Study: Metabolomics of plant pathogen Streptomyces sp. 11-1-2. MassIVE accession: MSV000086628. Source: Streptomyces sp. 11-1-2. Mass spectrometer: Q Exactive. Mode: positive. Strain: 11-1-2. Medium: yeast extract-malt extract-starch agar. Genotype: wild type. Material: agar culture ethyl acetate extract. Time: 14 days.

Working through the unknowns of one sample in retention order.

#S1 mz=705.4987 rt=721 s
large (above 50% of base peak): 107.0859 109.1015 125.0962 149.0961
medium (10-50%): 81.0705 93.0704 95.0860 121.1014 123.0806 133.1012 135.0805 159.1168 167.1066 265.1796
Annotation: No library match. Tentative formulas, best first: C47H65N2O3+ 0.11. By mass alone: 159.1168 C12H15+, 149.0961 C10H13O+, 135.0805 C9H11O+, 133.1012 C10H13+, 125.0962 C8H13O+, 123.0806 C8H11O+, 121.1014 C9H13+, 109.1015 C8H13+, 107.0859 C8H11+, 95.0860 C7H11+, 93.0704 C7H9+, 81.0705 C6H9+.

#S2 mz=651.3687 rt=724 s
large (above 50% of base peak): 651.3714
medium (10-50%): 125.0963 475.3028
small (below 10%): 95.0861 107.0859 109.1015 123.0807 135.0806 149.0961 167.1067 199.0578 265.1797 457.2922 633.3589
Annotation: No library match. No confident formula. Mass differences fit H2O to 633.3589. By mass alone: 149.0961 C10H13O+, 135.0806 C9H11O+, 125.0963 C8H13O+, 123.0807 C8H11O+, 109.1015 C8H13+, 107.0859 C8H11+, 95.0861 C7H11+.

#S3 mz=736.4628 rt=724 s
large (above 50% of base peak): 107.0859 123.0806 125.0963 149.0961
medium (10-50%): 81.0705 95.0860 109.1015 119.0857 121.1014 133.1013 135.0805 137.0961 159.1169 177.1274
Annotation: Best ion formula, uncertain: C40H66NO11+.
Assigned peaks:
  81.0705: C6H9+
  95.0860: C7H11+
  107.0859: C8H11+
  109.1015: C8H13+
  119.0857: C9H11+
  121.1014: C9H13+
  123.0806: C8H11O+
  125.0963: C8H13O+
  133.1013: C10H13+
  135.0805: C9H11O+
  137.0961: C9H13O+
  149.0961: C10H13O+
  159.1169: C12H15+
  177.1274: C12H17O+

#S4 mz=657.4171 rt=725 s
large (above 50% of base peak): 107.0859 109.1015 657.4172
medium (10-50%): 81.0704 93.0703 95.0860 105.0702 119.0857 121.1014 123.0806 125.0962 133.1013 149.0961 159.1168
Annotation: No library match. Tentative formulas, best first: C30H61N2O13+ 0.19. By mass alone: 159.1168 C12H15+, 149.0961 C10H13O+, 133.1013 C10H13+, 125.0962 C8H13O+, 123.0806 C8H11O+, 121.1014 C9H13+, 119.0857 C9H11+, 109.1015 C8H13+, 107.0859 C8H11+, 105.0702 C8H9+, 95.0860 C7H11+, 93.0703 C7H9+, 81.0704 C6H9+.

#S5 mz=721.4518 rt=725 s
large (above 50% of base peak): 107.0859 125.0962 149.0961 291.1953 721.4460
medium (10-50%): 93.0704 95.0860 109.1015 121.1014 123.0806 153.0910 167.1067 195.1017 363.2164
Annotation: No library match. Tentative formulas, best first: C40H65O11+ 0.74. If right, neutral C40H64O11, [M+H]+. Assuming C40H65O11+: fragments: 363.2164 C21H31O5+, 291.1953 C18H27O3+, 195.1017 C11H15O3+, 167.1067 C10H15O2+, 153.0910 C9H13O2+, 149.0961 C10H13O+, 125.0962 C8H13O+, 123.0806 C8H11O+, 121.1014 C9H13+, 109.1015 C8H13+, 107.0859 C8H11+, 95.0860 C7H11+, 93.0704 C7H9+.

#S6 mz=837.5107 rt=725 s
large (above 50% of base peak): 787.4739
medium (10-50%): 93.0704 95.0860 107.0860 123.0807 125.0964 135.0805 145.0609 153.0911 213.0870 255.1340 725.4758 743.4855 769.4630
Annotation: Best ion formula, uncertain: C44H73N2O13+.
Assigned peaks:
  93.0704: C7H9+
  95.0860: C7H11+
  107.0860: C8H11+
  123.0807: C8H11O+
  125.0964: C8H13O+
  135.0805: C9H11O+
  145.0609: C5H9N2O3+
  153.0911: C9H13O2+
  213.0870: C9H13N2O4+
  255.1340: C12H19N2O4+
  725.4758: C42H65N2O8+ (loss of C2H8O5)
  743.4855: C42H67N2O9+ (loss of C2H6O4)
  769.4630: C43H65N2O10+ (loss of CH8O3)
  787.4739: C43H67N2O11+ (loss of CH6O2)

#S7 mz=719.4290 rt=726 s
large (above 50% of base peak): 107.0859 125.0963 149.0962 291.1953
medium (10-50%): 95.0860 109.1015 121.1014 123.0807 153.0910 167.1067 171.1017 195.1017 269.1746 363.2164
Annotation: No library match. Tentative formulas, best first: C40H64O9P+ 0.24. By mass alone: 171.1017 C9H15O3+, 149.0962 C10H13O+, 125.0963 C8H13O+, 123.0807 C8H11O+, 121.1014 C9H13+, 109.1015 C8H13+, 107.0859 C8H11+, 95.0860 C7H11+.

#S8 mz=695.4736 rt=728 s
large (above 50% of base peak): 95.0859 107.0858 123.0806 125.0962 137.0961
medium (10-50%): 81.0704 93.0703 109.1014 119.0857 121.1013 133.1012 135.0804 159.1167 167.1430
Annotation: Best ion formula, uncertain: C39H67O10+.
Assigned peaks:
  81.0704: C6H9+
  93.0703: C7H9+
  95.0859: C7H11+
  107.0858: C8H11+
  109.1014: C8H13+
  119.0857: C9H11+
  121.1013: C9H13+
  123.0806: C8H11O+
  125.0962: C8H13O+
  133.1012: C10H13+
  135.0804: C9H11O+
  137.0961: C9H13O+
  159.1167: C12H15+
  167.1430: C11H19O+
Possible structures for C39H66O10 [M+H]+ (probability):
  CC1CC(C)C(O)(CO)OC1C1CC(C)C(C2(C)CCC(C3(C)CC(C)C4(OC(CC5CCC(C)C(C(C)C(=O)O)O5)CCC4C)O3)O2)O1 0.05
  COC1CC(CC2CCC(C)C(C(C)C(=O)O)O2)OC2(OC(C)(C3CCC(C)(C4OC(C5OC(O)C(C)CC5C)CC4C)O3)CC2C)C1C 0.05
  CC(=CC(C)C(=O)O)CCC(O)CC1CC(O)C(C)C2(O1)OC(C)(C1CCC(C)(C3OC(C4OC(CO)C(C)CC4C)CC3C)O1)CC2C 0.04
  none of these 0.86

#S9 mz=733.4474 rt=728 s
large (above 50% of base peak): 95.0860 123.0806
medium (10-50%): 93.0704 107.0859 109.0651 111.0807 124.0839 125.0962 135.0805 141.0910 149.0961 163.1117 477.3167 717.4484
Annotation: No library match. Tentative formulas, best first: C36H65N2O13+ 0.09; C48H61O6+ 0.09. By mass alone: 163.1117 C11H15O+, 149.0961 C10H13O+, 141.0910 C8H13O2+, 135.0805 C9H11O+, 125.0962 C8H13O+, 123.0806 C8H11O+, 111.0807 C7H11O+, 109.0651 C7H9O+, 107.0859 C8H11+, 95.0860 C7H11+, 93.0704 C7H9+.

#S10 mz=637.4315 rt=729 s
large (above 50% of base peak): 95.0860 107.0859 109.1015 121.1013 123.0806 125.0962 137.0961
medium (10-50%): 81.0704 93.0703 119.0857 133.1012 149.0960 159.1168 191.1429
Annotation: Best ion formula, uncertain: C36H61O9+.
Assigned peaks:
  81.0704: C6H9+
  93.0703: C7H9+
  95.0860: C7H11+
  107.0859: C8H11+
  109.1015: C8H13+
  119.0857: C9H11+
  121.1013: C9H13+
  123.0806: C8H11O+
  125.0962: C8H13O+
  133.1012: C10H13+
  137.0961: C9H13O+
  149.0960: C10H13O+
  159.1168: C12H15+
  191.1429: C13H19O+

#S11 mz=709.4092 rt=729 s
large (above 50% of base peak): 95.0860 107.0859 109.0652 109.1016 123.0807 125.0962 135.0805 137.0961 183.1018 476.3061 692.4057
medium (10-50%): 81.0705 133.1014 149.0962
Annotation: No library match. No confident formula. By mass alone: 149.0962 C10H13O+, 137.0961 C9H13O+, 135.0805 C9H11O+, 133.1014 C10H13+, 125.0962 C8H13O+, 123.0807 C8H11O+, 109.1016 C8H13+, 109.0652 C7H9O+, 107.0859 C8H11+, 95.0860 C7H11+, 81.0705 C6H9+.

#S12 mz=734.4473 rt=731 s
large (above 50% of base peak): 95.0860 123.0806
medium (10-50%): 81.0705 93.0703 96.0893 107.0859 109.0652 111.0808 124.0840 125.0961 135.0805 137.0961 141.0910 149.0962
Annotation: Best ion formula, uncertain: C40H64NO11+.
Assigned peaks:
  81.0705: C6H9+
  93.0703: C7H9+
  95.0860: C7H11+
  107.0859: C8H11+
  109.0652: C7H9O+
  111.0808: C7H11O+
  123.0806: C8H11O+
  125.0961: C8H13O+
  135.0805: C9H11O+
  137.0961: C9H13O+
  141.0910: C8H13O2+
  149.0962: C10H13O+

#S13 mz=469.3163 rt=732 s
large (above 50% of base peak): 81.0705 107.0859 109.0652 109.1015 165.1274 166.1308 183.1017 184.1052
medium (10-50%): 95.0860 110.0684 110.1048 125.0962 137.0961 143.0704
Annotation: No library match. Tentative formulas, best first: C26H45O7+ 0.53. If right, neutral C26H44O7, [M+H]+. Assuming C26H45O7+: assigned ions: 183.1017 C10H15O3+, 165.1274 C11H17O+, 143.0704 C7H11O3+, 137.0961 C9H13O+, 125.0962 C8H13O+, 109.1015 C8H13+, 109.0652 C7H9O+, 107.0859 C8H11+, 95.0860 C7H11+, 81.0705 C6H9+.

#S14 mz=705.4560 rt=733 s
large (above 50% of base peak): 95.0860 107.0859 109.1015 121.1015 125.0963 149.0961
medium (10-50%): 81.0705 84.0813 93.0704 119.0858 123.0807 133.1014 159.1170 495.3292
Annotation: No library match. Tentative formulas, best first: C32H69N2O12S+ 0.45. By mass alone: 159.1170 C12H15+, 149.0961 C10H13O+, 133.1014 C10H13+, 125.0963 C8H13O+, 123.0807 C8H11O+, 121.1015 C9H13+, 119.0858 C9H11+, 109.1015 C8H13+, 107.0859 C8H11+, 95.0860 C7H11+, 93.0704 C7H9+, 84.0813 C5H10N+, 81.0705 C6H9+.

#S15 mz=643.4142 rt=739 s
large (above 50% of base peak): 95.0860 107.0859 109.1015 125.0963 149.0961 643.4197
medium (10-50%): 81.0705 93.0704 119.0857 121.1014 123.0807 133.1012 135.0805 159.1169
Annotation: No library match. Tentative formulas, best first: C45H55O3+ 0.48. By mass alone: 159.1169 C12H15+, 149.0961 C10H13O+, 135.0805 C9H11O+, 133.1012 C10H13+, 125.0963 C8H13O+, 123.0807 C8H11O+, 121.1014 C9H13+, 119.0857 C9H11+, 109.1015 C8H13+, 107.0859 C8H11+, 95.0860 C7H11+, 93.0704 C7H9+, 81.0705 C6H9+.

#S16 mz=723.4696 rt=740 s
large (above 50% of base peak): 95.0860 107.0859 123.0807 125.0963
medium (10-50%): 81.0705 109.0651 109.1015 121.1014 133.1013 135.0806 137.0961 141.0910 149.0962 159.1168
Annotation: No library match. No confident formula. By mass alone: 159.1168 C12H15+, 149.0962 C10H13O+, 141.0910 C8H13O2+, 137.0961 C9H13O+, 135.0806 C9H11O+, 133.1013 C10H13+, 125.0963 C8H13O+, 123.0807 C8H11O+, 121.1014 C9H13+, 109.1015 C8H13+, 109.0651 C7H9O+, 107.0859 C8H11+, 95.0860 C7H11+.

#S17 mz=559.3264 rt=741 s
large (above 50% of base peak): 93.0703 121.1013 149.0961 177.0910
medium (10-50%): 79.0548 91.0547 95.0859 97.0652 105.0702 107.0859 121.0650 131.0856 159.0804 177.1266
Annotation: Best ion formula, uncertain: C32H47O8+. This ion alone may not settle the call.
Assigned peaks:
  79.0548: C6H7+
  91.0547: C7H7+
  93.0703: C7H9+
  95.0859: C7H11+
  97.0652: C6H9O+
  105.0702: C8H9+
  107.0859: C8H11+
  121.0650: C8H9O+
  121.1013: C9H13+
  131.0856: C10H11+
  149.0961: C10H13O+
  159.0804: C11H11O+
  177.0910: C11H13O2+

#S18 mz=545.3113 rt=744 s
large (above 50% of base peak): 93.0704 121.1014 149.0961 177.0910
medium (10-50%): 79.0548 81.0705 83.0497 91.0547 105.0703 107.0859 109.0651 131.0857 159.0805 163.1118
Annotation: Best ion formula, uncertain: C31H45O8+.
Assigned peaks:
  79.0548: C6H7+
  81.0705: C6H9+
  83.0497: C5H7O+
  91.0547: C7H7+
  93.0704: C7H9+
  105.0703: C8H9+
  107.0859: C8H11+
  109.0651: C7H9O+
  121.1014: C9H13+
  131.0857: C10H11+
  149.0961: C10H13O+
  159.0805: C11H11O+
  163.1118: C11H15O+
  177.0910: C11H13O2+

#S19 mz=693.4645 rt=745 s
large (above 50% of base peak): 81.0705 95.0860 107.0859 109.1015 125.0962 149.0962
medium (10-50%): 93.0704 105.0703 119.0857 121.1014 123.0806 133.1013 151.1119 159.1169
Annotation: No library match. Tentative formulas, best first: C43H66O5P+ 0.20. By mass alone: 159.1169 C12H15+, 151.1119 C10H15O+, 149.0962 C10H13O+, 133.1013 C10H13+, 125.0962 C8H13O+, 123.0806 C8H11O+, 121.1014 C9H13+, 119.0857 C9H11+, 109.1015 C8H13+, 107.0859 C8H11+, 105.0703 C8H9+, 95.0860 C7H11+, 93.0704 C7H9+, 81.0705 C6H9+.

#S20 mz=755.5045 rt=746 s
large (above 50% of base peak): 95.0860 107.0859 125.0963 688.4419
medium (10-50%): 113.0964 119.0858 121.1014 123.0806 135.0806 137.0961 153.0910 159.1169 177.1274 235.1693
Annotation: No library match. Tentative formulas, best first: C40H71N2O11+ 0.31. By mass alone: 159.1169 C12H15+, 137.0961 C9H13O+, 135.0806 C9H11O+, 125.0963 C8H13O+, 123.0806 C8H11O+, 121.1014 C9H13+, 119.0858 C9H11+, 113.0964 C7H13O+, 107.0859 C8H11+, 95.0860 C7H11+.

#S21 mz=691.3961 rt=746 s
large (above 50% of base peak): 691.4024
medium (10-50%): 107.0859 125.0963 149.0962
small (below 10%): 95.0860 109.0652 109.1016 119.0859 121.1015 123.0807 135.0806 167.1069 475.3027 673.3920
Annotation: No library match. No confident formula. By mass alone: 167.1069 C10H15O2+, 149.0962 C10H13O+, 135.0806 C9H11O+, 125.0963 C8H13O+, 123.0807 C8H11O+, 121.1015 C9H13+, 119.0859 C9H11+, 109.1016 C8H13+, 109.0652 C7H9O+, 107.0859 C8H11+, 95.0860 C7H11+.

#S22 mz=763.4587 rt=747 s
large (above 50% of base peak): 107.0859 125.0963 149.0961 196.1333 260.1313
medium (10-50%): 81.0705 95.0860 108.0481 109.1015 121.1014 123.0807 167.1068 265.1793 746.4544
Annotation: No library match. No confident formula. By mass alone: 149.0961 C10H13O+, 125.0963 C8H13O+, 123.0807 C8H11O+, 121.1014 C9H13+, 109.1015 C8H13+, 107.0859 C8H11+, 95.0860 C7H11+, 81.0705 C6H9+.

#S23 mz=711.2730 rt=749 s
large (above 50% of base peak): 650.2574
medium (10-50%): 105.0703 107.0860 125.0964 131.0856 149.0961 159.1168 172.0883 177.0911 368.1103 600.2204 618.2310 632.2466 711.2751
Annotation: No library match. No confident formula. By mass alone: 159.1168 C12H15+, 149.0961 C10H13O+, 131.0856 C10H11+, 125.0964 C8H13O+, 107.0860 C8H11+, 105.0703 C8H9+.

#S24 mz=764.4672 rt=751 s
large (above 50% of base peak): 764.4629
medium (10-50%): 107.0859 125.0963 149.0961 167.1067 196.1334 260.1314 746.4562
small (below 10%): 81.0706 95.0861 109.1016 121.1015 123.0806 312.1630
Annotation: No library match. No confident formula. By mass alone: 149.0961 C10H13O+, 125.0963 C8H13O+, 123.0806 C8H11O+, 121.1015 C9H13+, 109.1016 C8H13+, 107.0859 C8H11+, 95.0861 C7H11+.

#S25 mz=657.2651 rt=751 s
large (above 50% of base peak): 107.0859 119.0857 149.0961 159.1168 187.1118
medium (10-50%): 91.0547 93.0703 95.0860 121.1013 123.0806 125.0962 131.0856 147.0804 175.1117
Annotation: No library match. Tentative formulas, best first: C33H41N2O12+ 0.20. By mass alone: 159.1168 C12H15+, 149.0961 C10H13O+, 147.0804 C10H11O+, 131.0856 C10H11+, 125.0962 C8H13O+, 123.0806 C8H11O+, 121.1013 C9H13+, 119.0857 C9H11+, 107.0859 C8H11+, 95.0860 C7H11+, 93.0703 C7H9+, 91.0547 C7H7+.

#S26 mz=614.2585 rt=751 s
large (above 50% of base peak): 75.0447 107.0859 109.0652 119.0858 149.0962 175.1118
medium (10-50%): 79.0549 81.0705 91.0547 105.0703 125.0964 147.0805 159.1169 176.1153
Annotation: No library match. No confident formula. By mass alone: 159.1169 C12H15+, 149.0962 C10H13O+, 125.0964 C8H13O+, 119.0858 C9H11+, 109.0652 C7H9O+, 107.0859 C8H11+, 105.0703 C8H9+, 91.0547 C7H7+.

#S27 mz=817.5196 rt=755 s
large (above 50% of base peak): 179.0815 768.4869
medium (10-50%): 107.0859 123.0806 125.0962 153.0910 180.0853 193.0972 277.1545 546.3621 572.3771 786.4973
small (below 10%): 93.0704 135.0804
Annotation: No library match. No confident formula. By mass alone: 135.0804 C9H11O+, 125.0962 C8H13O+, 123.0806 C8H11O+, 107.0859 C8H11+, 93.0704 C7H9+.

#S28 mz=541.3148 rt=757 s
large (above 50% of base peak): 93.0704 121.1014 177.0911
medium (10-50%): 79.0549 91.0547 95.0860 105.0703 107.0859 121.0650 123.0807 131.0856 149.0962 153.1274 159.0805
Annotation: Best ion formula, uncertain: C32H45O7+.
Assigned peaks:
  79.0549: C6H7+
  91.0547: C7H7+
  93.0704: C7H9+
  95.0860: C7H11+
  105.0703: C8H9+
  107.0859: C8H11+
  121.0650: C8H9O+
  121.1014: C9H13+
  123.0807: C8H11O+
  131.0856: C10H11+
  149.0962: C10H13O+
  153.1274: C10H17O+
  159.0805: C11H11O+
  177.0911: C11H13O2+

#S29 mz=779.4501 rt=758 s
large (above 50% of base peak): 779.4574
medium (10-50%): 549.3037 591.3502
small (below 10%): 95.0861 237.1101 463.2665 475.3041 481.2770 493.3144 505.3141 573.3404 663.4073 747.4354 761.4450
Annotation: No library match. No confident formula. By mass alone: 95.0861 C7H11+.
